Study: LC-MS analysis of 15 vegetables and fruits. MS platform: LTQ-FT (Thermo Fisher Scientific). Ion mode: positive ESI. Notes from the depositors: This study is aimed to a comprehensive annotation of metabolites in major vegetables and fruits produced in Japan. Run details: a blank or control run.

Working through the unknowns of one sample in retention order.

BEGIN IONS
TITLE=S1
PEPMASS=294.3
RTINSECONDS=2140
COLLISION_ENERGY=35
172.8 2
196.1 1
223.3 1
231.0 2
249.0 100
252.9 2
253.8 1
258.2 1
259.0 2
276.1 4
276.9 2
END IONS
Ion formula probably C15H36NO4+. The call may need more than this one scan.

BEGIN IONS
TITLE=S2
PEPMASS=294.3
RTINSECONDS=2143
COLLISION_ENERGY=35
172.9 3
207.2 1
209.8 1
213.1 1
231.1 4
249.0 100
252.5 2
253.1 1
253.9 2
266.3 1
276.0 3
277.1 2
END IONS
Ion formula probably C15H36NO4+. The call may need more than this one scan.

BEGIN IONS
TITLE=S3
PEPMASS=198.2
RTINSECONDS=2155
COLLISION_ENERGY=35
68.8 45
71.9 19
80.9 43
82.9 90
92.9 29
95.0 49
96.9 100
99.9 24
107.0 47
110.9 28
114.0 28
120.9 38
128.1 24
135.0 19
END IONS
Ion formula probably C12H24NO+. The call may need more than this one scan.

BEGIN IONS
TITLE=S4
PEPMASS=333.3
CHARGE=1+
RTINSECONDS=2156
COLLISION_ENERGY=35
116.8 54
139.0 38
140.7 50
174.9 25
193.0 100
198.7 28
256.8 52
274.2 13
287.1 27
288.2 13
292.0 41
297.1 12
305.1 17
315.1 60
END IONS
Ion formula probably C19H41O4+. The call may need more than this one scan.

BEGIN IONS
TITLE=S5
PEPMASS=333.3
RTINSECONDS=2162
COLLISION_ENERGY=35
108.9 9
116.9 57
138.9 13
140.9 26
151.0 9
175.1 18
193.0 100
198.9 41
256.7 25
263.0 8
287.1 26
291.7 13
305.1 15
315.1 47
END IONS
Ion formula probably C19H41O4+. The call may need more than this one scan.

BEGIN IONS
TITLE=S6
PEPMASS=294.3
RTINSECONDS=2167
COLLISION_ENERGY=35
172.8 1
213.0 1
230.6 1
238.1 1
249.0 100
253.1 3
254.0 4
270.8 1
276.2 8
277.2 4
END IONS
Ion formula probably C15H36NO4+. The call may need more than this one scan.

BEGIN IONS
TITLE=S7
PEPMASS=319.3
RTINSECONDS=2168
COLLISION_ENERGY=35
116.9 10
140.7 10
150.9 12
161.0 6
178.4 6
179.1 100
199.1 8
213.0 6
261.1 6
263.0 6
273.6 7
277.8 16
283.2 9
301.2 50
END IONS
Ion formula probably C18H39O4+. The call may need more than this one scan.

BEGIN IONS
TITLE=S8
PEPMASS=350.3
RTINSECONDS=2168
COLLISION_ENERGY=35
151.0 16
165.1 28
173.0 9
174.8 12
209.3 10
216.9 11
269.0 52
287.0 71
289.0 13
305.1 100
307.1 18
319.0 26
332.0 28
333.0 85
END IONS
Ion formula probably C19H44NO4+. The call may need more than this one scan.

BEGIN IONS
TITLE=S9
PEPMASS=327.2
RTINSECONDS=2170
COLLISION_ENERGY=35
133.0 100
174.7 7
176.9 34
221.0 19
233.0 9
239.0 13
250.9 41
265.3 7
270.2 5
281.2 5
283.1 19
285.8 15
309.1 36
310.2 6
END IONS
Ion formula probably C14H31O8+. The call may need more than this one scan. The spectrum may be mixed.

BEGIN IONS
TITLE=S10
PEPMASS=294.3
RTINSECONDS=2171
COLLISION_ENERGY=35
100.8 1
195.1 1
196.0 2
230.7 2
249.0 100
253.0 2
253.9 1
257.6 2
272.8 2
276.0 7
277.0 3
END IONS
Ion formula probably C15H36NO4+. The call may need more than this one scan.

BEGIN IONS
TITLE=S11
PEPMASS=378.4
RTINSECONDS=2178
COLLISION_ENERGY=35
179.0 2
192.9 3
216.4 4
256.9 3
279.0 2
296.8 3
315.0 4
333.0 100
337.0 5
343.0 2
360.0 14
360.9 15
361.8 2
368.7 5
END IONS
Ion formula probably C21H48NO4+. The call may need more than this one scan.

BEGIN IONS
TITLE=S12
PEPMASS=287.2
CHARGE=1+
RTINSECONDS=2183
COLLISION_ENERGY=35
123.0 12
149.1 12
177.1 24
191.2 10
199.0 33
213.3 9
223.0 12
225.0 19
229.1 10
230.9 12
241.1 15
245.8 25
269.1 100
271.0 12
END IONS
Ion formula probably C16H31O4+. The call may need more than this one scan.

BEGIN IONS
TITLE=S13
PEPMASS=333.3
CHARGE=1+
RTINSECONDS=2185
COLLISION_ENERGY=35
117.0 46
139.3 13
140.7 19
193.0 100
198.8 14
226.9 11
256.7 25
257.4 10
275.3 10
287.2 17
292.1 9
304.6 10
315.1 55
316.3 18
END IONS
Ion formula probably C19H41O4+. The call may need more than this one scan.

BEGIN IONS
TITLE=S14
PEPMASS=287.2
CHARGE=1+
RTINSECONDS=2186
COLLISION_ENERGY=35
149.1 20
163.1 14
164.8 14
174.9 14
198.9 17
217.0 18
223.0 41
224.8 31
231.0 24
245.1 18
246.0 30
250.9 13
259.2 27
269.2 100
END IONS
Ion formula probably C16H31O4+. The call may need more than this one scan.

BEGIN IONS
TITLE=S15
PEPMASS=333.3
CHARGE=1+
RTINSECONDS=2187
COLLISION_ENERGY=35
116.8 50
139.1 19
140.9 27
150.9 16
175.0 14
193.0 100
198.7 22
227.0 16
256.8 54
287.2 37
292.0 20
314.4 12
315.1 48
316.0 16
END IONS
Ion formula probably C19H41O4+. The call may need more than this one scan.

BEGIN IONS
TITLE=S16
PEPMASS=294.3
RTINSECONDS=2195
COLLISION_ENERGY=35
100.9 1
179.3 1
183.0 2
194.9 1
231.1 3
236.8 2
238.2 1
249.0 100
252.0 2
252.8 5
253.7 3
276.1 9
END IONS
Ion formula probably C15H36NO4+. The call may need more than this one scan.

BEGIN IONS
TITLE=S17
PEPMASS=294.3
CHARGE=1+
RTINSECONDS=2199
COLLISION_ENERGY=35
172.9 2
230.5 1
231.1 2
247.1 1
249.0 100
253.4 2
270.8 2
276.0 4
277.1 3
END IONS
Ion formula probably C15H36NO4+. The call may need more than this one scan. The spectrum may be mixed.

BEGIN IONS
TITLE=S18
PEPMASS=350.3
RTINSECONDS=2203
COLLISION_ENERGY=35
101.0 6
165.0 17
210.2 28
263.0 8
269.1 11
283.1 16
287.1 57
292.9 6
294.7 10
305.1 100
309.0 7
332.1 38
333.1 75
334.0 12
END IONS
Ion formula probably C19H44NO4+. The call may need more than this one scan.

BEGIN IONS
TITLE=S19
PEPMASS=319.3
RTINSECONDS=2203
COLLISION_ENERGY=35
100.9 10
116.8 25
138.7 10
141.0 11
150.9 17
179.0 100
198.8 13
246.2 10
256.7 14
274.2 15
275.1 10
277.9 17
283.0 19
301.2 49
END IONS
Ion formula probably C18H39O4+. The call may need more than this one scan.

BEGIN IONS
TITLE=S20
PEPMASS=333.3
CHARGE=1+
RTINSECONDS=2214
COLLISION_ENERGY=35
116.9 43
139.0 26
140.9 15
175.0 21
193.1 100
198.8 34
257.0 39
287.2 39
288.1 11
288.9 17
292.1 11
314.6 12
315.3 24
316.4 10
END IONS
Ion formula probably C19H41O4+. The call may need more than this one scan.

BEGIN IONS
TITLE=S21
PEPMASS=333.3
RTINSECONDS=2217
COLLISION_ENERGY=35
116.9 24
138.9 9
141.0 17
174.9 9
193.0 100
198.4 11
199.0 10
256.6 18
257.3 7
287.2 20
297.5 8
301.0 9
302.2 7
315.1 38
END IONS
Ion formula probably C19H41O4+. The call may need more than this one scan.

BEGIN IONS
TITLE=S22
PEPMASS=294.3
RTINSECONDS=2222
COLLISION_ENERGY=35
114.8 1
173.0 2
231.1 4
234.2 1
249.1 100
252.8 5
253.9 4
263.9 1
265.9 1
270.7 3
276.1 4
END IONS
Ion formula probably C15H36NO4+. The call may need more than this one scan.

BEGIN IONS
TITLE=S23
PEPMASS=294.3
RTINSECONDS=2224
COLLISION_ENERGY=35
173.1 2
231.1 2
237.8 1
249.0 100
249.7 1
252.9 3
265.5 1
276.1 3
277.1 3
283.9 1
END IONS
Ion formula probably C15H36NO4+. The call may need more than this one scan.

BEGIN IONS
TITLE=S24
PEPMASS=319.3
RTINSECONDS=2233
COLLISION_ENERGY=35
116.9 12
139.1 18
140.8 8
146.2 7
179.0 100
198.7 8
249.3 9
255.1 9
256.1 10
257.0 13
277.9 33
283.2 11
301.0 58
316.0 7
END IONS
Ion formula probably C18H39O4+. The call may need more than this one scan.

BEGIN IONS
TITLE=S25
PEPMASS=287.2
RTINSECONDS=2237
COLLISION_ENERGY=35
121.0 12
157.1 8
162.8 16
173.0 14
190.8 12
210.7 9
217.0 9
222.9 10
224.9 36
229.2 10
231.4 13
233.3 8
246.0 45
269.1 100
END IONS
Ion formula probably C16H31O4+. The call may need more than this one scan.

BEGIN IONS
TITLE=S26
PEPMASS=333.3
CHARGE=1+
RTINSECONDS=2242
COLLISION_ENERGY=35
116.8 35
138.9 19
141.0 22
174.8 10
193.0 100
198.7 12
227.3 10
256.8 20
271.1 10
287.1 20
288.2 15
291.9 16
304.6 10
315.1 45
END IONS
Ion formula probably C19H41O4+. The call may need more than this one scan.

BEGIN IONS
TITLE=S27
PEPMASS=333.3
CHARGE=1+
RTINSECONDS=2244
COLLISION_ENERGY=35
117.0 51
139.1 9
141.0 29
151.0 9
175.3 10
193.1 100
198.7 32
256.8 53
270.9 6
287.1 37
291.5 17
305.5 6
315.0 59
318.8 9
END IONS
Ion formula probably C19H41O4+. The call may need more than this one scan.

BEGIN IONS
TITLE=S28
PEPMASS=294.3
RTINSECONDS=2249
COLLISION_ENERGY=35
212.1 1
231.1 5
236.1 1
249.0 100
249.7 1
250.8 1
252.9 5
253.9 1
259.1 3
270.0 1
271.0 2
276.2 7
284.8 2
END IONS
Ion formula probably C15H36NO4+. The call may need more than this one scan.

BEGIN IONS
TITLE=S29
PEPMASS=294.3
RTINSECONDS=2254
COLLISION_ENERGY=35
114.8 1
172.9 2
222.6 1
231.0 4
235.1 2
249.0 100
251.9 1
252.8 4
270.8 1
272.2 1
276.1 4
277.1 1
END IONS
Ion formula probably C15H36NO4+. The call may need more than this one scan.
